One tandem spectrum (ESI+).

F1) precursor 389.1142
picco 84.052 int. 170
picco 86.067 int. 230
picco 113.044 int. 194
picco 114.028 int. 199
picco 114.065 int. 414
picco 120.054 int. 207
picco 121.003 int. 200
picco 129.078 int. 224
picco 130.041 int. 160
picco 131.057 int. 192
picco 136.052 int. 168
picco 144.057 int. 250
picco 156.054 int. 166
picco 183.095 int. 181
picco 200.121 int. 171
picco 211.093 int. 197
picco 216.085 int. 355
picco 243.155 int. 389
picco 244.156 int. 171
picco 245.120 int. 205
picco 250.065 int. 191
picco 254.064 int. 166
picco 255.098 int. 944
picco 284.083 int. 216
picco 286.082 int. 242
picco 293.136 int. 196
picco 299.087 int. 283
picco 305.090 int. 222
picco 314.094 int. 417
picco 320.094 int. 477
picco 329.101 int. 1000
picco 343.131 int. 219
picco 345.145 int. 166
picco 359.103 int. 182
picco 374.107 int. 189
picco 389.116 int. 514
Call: Precursor loses CH2O to 359.103. Formula: undetermined. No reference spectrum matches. RT 2.9 min.

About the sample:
Source: Amycolatopsis sp. AA4
Instrument: impact HD
Sample: medium: ISP2 agar; method: C18 reversed phase, positive ESI, Q-TOF (impact HD); strain: AA4; extract: 50% methanol in water; genome: CP024894; time: 4 days
Study: Amycolatopsis sp AA4 - small dataset
Accession: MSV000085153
